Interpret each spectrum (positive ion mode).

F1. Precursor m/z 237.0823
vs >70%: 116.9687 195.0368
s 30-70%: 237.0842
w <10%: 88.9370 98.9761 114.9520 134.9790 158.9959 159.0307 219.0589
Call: Likely calcium adduct ion: CaC8H21O3S+. Retention time: 1.4 min.

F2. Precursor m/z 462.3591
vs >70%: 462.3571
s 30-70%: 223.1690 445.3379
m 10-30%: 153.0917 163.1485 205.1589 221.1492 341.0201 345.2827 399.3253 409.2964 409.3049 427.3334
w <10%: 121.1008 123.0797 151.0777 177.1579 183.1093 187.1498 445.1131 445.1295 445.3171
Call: Ion formula probably C28H48NO4+. Retention time: 1.2 min.

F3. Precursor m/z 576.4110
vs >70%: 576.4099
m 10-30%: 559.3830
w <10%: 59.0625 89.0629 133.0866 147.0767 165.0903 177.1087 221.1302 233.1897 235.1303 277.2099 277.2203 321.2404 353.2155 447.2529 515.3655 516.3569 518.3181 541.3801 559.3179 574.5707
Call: Likely formula C30H54O9 ([M+NH4]+, ion C30H58NO9+). A better scan would help confirm this. Retention time: 1.2 min.
Chance of each structure for C30H54O9 [M+NH4]+: Anapoe-X-114, CC(C)(C)CC(C)(C)c1ccc(OCCOCCOCCOCCOCCOCCOCCOCCO)cc1 0.40 | CCCCCCCCc1ccc(OCCOCCOCCOCCOCCOCCOCCOCCO)cc1 0.26 | something else 0.34
Assigned peaks: 133.0866 = C6H13O3+ | 165.0903 = C10H13O2+ | 233.1897 = C16H25O+ | 353.2155 = C16H33O8+ | 516.3569 = C27H50NO8+ (loss of C3H8O) | 559.3830 = C30H55O9+ (loss of NH3) | 576.4099 = C30H58NO9+ precursor

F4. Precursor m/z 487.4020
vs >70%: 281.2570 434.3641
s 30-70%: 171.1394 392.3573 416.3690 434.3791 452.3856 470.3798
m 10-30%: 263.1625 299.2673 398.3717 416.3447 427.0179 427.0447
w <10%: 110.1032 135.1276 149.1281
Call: Ion formula probably C28H55O6+. A better scan would help confirm this. Retention time: 1.2 min.

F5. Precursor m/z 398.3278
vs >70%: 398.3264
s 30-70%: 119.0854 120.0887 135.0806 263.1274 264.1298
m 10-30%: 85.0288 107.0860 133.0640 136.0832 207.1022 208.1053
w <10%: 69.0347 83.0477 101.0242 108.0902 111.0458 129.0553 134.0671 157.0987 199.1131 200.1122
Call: Ion formula probably C23H44NO4+. Retention time: 1.2 min.

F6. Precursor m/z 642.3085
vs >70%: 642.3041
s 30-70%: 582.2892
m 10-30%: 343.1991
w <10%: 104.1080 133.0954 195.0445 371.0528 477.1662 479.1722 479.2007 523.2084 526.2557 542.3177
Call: Precursor loses C2H4O2 to 582.2892. By mass alone: 104.1080 C5H14NO+. Retention time: 1.4 min.

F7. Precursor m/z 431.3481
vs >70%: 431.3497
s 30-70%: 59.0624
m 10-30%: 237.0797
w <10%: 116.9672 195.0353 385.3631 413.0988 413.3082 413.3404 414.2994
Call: The ion is C23H47N2O5+. Another ion of the same compound would help confirm this. Retention time: 1.3 min.

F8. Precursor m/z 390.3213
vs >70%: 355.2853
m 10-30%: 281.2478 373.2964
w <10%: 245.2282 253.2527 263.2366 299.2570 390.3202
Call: Likely formula C21H40O5 ([M+NH4]+, ion C21H44NO5+). Retention time: 1.3 min.
Assigned peaks: 281.2478 = C18H33O2+ | 299.2570 = C18H35O3+ (loss of C3H9NO2) | 355.2853 = C21H39O4+ (loss of H2O + NH3) | 373.2964 = C21H41O5+ (loss of NH3) | 390.3202 = C21H44NO5+ precursor

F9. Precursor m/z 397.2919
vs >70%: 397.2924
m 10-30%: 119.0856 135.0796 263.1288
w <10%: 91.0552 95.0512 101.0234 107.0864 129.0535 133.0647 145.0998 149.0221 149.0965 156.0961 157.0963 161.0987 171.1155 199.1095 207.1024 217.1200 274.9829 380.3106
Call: The ion is C21H42NaO5+. Another ion of the same compound would help confirm this. Retention time: 1.4 min.

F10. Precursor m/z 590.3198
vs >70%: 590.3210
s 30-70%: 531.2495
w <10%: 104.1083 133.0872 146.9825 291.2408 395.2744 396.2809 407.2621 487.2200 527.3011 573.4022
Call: Probably LPC 22:6, C30H50NO7P, as [M+Na]+. Retention time: 1.3 min.
Assigned peaks: 104.1083 = C5H14NO+ | 146.9825 = C2H5NaO4P+ | 531.2495 = C27H41NaO7P+ (loss of C3H9N) | 590.3210 = C30H50NNaO7P+ precursor

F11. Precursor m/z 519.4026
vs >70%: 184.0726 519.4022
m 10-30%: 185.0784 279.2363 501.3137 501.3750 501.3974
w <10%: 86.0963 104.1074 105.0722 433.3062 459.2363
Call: By mass alone: 104.1074 C5H14NO+, 86.0963 C5H12N+. Retention time: 1.2 min.

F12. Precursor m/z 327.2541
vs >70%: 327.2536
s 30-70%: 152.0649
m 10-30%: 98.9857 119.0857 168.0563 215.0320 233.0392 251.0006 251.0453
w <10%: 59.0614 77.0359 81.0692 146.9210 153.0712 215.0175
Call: Ion formula probably C19H35O4+. The call may need more than this one scan. Retention time: 1.1 min.

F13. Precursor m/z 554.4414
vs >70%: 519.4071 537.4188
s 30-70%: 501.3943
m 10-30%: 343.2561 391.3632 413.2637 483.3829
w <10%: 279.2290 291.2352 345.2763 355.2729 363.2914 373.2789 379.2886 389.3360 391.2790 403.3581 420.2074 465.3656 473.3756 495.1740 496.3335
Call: Precursor loses NH3 to 537.4188, H2O + NH3 to 519.4071. Retention time: 1.3 min.

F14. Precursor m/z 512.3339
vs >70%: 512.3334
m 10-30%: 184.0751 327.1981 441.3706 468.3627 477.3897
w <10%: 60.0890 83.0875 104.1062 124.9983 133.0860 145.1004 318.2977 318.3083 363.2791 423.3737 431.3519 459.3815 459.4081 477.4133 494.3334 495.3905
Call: The ion is C24H51NO8P+. A better scan would help confirm this. Retention time: 1.2 min.

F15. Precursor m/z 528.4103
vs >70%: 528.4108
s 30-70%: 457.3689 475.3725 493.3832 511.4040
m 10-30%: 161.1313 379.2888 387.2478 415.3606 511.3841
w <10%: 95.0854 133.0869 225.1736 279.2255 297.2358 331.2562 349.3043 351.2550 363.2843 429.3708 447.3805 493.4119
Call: Ion formula probably C26H58NO9+. A better scan would help confirm this. Retention time: 1.2 min.

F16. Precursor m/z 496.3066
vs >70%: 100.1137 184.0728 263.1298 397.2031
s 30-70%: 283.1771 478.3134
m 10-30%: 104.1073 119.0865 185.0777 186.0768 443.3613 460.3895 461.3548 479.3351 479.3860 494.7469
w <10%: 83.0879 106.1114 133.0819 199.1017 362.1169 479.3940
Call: By mass alone: 119.0865 C9H11+, 104.1073 C5H14NO+. Commonly read as 104.1073 (choline), though other structures fit. Retention time: 1.2 min.

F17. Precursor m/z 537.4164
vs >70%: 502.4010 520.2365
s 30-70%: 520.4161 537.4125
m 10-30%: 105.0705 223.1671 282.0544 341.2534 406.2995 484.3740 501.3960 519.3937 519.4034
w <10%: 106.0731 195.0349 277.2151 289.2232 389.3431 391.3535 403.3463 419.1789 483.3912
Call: Precursor loses 2 H2O to 501.3960. By mass alone: 105.0705 C8H9+. Retention time: 1.2 min.

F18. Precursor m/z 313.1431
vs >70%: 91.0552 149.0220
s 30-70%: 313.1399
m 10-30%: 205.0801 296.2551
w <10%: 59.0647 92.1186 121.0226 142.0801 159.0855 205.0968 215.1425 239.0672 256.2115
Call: The ion is C19H21O4+. A better scan would help confirm this. Retention time: 1.1 min.

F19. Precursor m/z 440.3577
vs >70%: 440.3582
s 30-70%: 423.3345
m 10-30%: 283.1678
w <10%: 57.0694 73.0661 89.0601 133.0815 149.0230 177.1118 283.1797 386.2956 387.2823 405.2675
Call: Likely formula C22H46O7 ([M+NH4]+, ion C22H50NO7+). A better scan would help confirm this. Retention time: 1.2 min.
Chance of each structure for C22H46O7 [M+NH4]+: CCCCCCCCCCOCCOCCOCCOCCOCCOCCO 0.39 | CC(C)CCCCCCCOCCOCCOCCOCCOCCOCCO 0.04 | CCC(C)CCCCCCOCCOCCOCCOCCOCCOCCO (in silico) 0.03 | something else 0.54
Assigned peaks: 57.0694 = C4H9+ | 89.0601 = C4H9O2+ | 177.1118 = C8H17O4+ | 423.3345 = C22H47O7+ (loss of NH3) | 440.3582 = C22H50NO7+ precursor

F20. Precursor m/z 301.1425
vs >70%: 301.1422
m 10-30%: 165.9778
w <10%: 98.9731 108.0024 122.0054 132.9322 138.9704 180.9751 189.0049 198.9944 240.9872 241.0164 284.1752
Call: Ion formula probably C16H22NaO4+. Retention time: 1.2 min.

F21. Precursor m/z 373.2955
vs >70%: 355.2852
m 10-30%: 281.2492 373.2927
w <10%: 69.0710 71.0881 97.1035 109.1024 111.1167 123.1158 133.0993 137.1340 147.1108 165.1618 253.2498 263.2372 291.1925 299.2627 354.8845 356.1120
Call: A weak lead: MG 18:1;O, C21H40O5, [M+H]+. Retention time: 1.3 min.
Assigned peaks: 109.1024 = C8H13+ | 263.2372 = C18H31O+ | 281.2492 = C18H33O2+ (loss of C3H8O3) | 355.2852 = C21H39O4+ (loss of H2O) | 373.2927 = C21H41O5+ precursor

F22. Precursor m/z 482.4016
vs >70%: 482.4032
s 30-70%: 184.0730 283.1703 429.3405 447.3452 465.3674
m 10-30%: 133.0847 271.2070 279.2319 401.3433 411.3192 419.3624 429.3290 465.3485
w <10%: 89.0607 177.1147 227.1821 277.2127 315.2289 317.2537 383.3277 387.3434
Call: By mass alone: 89.0607 C4H9O2+. Retention time: 1.2 min.

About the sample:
Sample origin: Homo sapiens
Material: fasted plasma
Method: positive mode QTOF
Clinical group: bipolar disorder (type I)
Title: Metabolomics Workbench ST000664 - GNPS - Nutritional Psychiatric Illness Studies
